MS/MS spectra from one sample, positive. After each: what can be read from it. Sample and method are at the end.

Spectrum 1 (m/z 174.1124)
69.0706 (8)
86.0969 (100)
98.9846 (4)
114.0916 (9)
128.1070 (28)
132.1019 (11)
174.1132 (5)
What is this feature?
Tentatively N-acetyl-l-leucine, CC(=O)NC(CC(C)C)C(=O)O or a related isomer (C8H15NO3, [M+H]+). Class: Carboxylic acids and derivatives. (p = 0.62). Energy setting: 27.5.
Fragment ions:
  174.1132 C8H16NO3+ precursor
  132.1019 C6H14NO2+ (C2H2O lost)
  128.1070 C7H14NO+ (CH2O2 lost)
  114.0916 C6H12NO+ (C2H4O2 lost)
  86.0969 C5H12N+ (C3H4O3 lost)
  69.0706 C5H9+
Ranked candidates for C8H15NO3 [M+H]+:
  N-acetyl-l-leucine, CC(=O)NC(CC(C)C)C(=O)O (0.62)
  N-Acetyl-allo-isoleucine, CCC(C)C(NC(C)=O)C(=O)O (0.06)
  N-acetyl-d-norleucine, CCCCC(NC(C)=O)C(=O)O (0.06)
  other (0.26)

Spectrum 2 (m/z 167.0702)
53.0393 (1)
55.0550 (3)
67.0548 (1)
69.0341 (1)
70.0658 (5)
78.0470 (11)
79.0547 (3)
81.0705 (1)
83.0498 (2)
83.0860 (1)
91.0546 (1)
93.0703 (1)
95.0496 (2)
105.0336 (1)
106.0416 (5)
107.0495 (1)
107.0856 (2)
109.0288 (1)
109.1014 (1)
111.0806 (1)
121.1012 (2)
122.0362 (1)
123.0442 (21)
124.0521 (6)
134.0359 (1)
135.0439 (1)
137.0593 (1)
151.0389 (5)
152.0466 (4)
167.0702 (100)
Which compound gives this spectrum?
Small ions: 123.0442 C7H7O2+, 111.0806 C7H11O+, 109.0288 C6H5O2+, 107.0856 C8H11+, 107.0495 C7H7O+, 95.0496 C6H7O+, 93.0703 C7H9+, 83.0860 C6H11+, 83.0498 C5H7O+, 81.0705 C6H9+, 79.0547 C6H7+. Energy setting: 27.5.

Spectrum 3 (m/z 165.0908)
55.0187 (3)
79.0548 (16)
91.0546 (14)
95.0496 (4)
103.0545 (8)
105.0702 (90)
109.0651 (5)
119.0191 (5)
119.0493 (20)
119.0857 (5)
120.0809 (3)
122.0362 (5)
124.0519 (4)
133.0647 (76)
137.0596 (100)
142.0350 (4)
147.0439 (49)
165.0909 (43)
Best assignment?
C10H13O2+; most likely C10H12O2 as [M+H]+. No structure assigned. (p = 0.73). Energy setting: 27.5.
Fragment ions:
  165.0909 C10H13O2+ precursor
  137.0596 C8H9O2+ (C2H4 lost)
  133.0647 C9H9O+ (CH4O lost)
  119.0857 C9H11+ (CH2O2 lost)
  119.0493 C8H7O+ (C2H6O lost)
  109.0651 C7H9O+ (C3H4O lost)
  105.0702 C8H9+ (C2H4O2 lost)
  103.0545 C8H7+ (C2H6O2 lost)
  95.0496 C6H7O+ (C4H6O lost)
  91.0546 C7H7+ (C3H6O2 lost)
  79.0548 C6H7+ (C4H6O2 lost)
Ranked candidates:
  Isoeugenol, CC=Cc1ccc(O)c(OC)c1 as [M+H]+ (0.14)
  2-methoxy-5-[(E)-prop-1-enyl]phenol, CC=Cc1ccc(OC)c(O)c1 as [M+H]+ (0.04)
  4-(1-hydroxypropyl)-2-methoxyphenol, CCC(O)c1ccc(O)c(OC)c1 as [M+H-H2O]+ (0.03)
  other (0.79)

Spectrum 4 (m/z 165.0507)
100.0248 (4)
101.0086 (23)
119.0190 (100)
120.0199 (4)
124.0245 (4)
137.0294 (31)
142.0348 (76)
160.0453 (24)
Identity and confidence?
Probably not a sample metabolite as such: magnesium adduct ion, MgC6H9N2O2+. (p = 0.76). Energy setting: 27.5.

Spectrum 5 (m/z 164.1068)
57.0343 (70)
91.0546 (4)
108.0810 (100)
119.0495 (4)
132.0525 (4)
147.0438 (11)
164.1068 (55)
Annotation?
C10H14NO+; most likely C10H13NO as [M+H]+. No structure assigned. (p = 0.74). Energy setting: 27.5.
Fragment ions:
  164.1068 C10H14NO+ precursor
  108.0810 C7H10N+ (C3H4O lost)
  91.0546 C7H7+ (C3H7NO lost)
  57.0343 C3H5O+
Ranked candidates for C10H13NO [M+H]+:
  5-propionyl-2,3-dihydro-1H-pyrrolizine, CCC(=O)c1ccc2n1CCC2 (0.39)
  other (0.61)

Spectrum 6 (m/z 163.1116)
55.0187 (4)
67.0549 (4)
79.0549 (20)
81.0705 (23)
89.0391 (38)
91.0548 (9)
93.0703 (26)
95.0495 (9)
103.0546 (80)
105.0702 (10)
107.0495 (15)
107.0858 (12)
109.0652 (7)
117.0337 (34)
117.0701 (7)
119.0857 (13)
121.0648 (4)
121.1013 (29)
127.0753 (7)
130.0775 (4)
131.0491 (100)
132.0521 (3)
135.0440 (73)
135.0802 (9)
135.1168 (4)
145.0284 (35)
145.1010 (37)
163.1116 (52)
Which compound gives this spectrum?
The ion is C11H15O+. (p = 0.99). Energy setting: 27.5.
Fragment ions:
  163.1116 C11H15O+ precursor
  145.1010 C11H13+ (H2O lost)
  135.1168 C10H15+ (CO lost)
  135.0802 C9H11O+ (C2H4 lost)
  121.1013 C9H13+ (C2H2O lost)
  119.0857 C9H11+ (C2H4O lost)
  117.0701 C9H9+ (C2H6O lost)
  109.0652 C7H9O+ (C4H6 lost)
  107.0858 C8H11+ (C3H4O lost)
  107.0495 C7H7O+ (C4H8 lost)
  105.0702 C8H9+ (C3H6O lost)
  103.0546 C8H7+ (C3H8O lost)
  95.0495 C6H7O+ (C5H8 lost)
  93.0703 C7H9+ (C4H6O lost)
  91.0548 C7H7+ (C4H8O lost)
  89.0391 C7H5+ (C4H10O lost)
  81.0705 C6H9+ (C5H6O lost)
  79.0549 C6H7+ (C5H8O lost)
  67.0549 C5H7+ (C6H8O lost)

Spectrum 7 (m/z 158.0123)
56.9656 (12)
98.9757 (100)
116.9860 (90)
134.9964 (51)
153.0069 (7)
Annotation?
Probably not a sample metabolite as such: calcium adduct ion, CaC4H8NO3+. (p = 0.91). Energy setting: 27.5.

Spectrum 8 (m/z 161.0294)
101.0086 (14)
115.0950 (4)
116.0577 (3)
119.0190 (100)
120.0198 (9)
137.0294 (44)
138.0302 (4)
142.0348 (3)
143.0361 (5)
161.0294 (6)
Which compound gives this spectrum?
Probably not a sample metabolite as such: magnesium adduct ion, MgC4H9O5+. (p = 0.83). Energy setting: 27.5.

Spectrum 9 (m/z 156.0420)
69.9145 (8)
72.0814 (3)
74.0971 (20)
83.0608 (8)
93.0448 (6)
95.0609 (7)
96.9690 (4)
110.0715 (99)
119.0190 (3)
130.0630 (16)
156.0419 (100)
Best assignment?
Small ions: 93.0448 C5H5N2+. Energy setting: 27.5.

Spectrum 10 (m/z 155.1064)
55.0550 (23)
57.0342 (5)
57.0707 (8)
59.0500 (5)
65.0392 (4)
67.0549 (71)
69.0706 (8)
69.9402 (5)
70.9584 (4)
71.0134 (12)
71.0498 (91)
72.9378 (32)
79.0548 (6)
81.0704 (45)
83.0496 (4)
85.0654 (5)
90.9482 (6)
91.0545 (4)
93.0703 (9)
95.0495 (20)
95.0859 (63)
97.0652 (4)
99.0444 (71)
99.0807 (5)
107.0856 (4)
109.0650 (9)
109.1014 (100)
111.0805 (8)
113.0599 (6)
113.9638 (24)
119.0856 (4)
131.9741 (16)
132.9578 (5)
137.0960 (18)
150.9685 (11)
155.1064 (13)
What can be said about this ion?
C9H15O2+; most likely C9H14O2 as [M+H]+. No structure assigned. (p = 0.79). Energy setting: 27.5.
Fragment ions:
  155.1064 C9H15O2+ precursor
  137.0960 C9H13O+ (H2O lost)
  113.0599 C6H9O2+ (C3H6 lost)
  111.0805 C7H11O+ (C2H4O lost)
  109.1014 C8H13+ (CH2O2 lost)
  109.0650 C7H9O+ (C2H6O lost)
  107.0856 C8H11+ (CH4O2 lost)
  99.0807 C6H11O+ (C3H4O lost)
  99.0444 C5H7O2+ (C4H8 lost)
  95.0859 C7H11+ (C2H4O2 lost)
  95.0495 C6H7O+ (C3H8O lost)
  93.0703 C7H9+ (C2H6O2 lost)
  85.0654 C5H9O+ (C4H6O lost)
  83.0496 C5H7O+ (C4H8O lost)
  81.0704 C6H9+ (C3H6O2 lost)
  79.0548 C6H7+ (C3H8O2 lost)
  71.0498 C4H7O+ (C5H8O lost)
  71.0134 C3H3O2+ (C6H12 lost)
  69.0706 C5H9+ (C4H6O2 lost)
  67.0549 C5H7+ (C4H8O2 lost)
  59.0500 C3H7O+ (C6H8O lost)
  57.0707 C4H9+ (C5H6O2 lost)
  57.0342 C3H5O+ (C6H10O lost)
  55.0550 C4H7+
Ranked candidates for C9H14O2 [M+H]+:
  5-pent-1-enyloxolan-2-one, CCCC=CC1CCC(=O)O1 (0.20)
  other (0.80)

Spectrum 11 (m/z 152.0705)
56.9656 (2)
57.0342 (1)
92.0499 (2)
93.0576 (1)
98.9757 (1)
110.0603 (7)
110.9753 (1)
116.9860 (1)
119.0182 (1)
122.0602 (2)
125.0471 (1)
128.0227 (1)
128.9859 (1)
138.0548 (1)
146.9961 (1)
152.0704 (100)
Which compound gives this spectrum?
C8H10NO2+; most likely C8H9NO2 as [M+H]+. No structure assigned. (p = 0.72). Energy setting: 27.5.
Fragment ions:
  152.0704 C8H10NO2+ precursor
  138.0548 C7H8NO2+ (CH2 lost)
  125.0471 C6H7NO2+•
  122.0602 C7H8NO+ (CH2O lost)
  110.0603 C6H8NO+ (C2H2O lost)
  93.0576 C6H7N+•
  92.0499 C6H6N+ (C2H4O2 lost)
  57.0342 C3H5O+ (C5H5NO lost)

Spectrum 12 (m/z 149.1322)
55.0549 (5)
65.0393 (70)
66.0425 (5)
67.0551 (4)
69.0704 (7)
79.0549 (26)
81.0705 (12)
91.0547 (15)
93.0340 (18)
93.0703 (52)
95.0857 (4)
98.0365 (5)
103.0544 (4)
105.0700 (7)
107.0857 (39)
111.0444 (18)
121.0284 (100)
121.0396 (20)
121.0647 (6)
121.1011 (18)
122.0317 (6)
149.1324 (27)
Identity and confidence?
The ion is C11H17+. (p = 1.00). Energy setting: 27.5.
Fragment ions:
  149.1324 C11H17+ precursor
  121.1011 C9H13+ (C2H4 lost)
  107.0857 C8H11+ (C3H6 lost)
  105.0700 C8H9+ (C3H8 lost)
  93.0703 C7H9+ (C4H8 lost)
  91.0547 C7H7+ (C4H10 lost)
  81.0705 C6H9+ (C5H8 lost)
  79.0549 C6H7+ (C5H10 lost)
  69.0704 C5H9+ (C6H8 lost)
  65.0393 C5H5+ (C6H12 lost)
  55.0549 C4H7+ (C7H10 lost)

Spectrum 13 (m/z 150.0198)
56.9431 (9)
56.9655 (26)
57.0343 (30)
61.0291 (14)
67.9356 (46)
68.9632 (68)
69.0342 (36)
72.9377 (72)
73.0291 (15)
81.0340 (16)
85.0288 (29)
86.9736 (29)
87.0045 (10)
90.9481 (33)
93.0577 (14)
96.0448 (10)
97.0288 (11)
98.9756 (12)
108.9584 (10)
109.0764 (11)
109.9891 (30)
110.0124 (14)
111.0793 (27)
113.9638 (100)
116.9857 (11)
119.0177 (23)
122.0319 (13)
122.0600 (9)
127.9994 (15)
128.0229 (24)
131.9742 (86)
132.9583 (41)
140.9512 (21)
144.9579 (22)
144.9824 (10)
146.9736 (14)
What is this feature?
Small ions: 85.0288 C4H5O2+. Energy setting: 27.5.

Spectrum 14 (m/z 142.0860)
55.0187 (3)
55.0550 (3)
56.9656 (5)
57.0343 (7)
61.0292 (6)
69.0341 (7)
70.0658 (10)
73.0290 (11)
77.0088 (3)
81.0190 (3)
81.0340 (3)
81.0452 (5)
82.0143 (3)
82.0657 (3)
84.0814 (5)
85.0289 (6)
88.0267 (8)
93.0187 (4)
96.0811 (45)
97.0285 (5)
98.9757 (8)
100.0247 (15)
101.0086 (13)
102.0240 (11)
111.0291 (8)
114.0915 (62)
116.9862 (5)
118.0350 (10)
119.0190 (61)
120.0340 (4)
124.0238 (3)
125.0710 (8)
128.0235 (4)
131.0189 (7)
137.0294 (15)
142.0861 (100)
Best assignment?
The ion is C7H12NO2+. Energy setting: 27.5.

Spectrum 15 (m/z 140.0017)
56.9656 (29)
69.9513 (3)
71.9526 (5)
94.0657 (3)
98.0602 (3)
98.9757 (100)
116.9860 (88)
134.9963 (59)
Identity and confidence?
Reads as inorganic or metal-containing ion. (p = 0.80). Energy setting: 27.5.

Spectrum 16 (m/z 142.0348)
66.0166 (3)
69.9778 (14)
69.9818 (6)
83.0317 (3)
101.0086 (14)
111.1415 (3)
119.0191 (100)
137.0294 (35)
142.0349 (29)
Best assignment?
Probably not a sample metabolite as such: magnesium adduct ion, MgC4H8NO3+. (p = 0.95). Energy setting: 27.5.

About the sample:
Species named by the depositors: Ziziphus jujuba
MS platform: Q Exactive
Study: Reference metabolome of Ziziphus jujuba, several tissues, redundant spectra removed
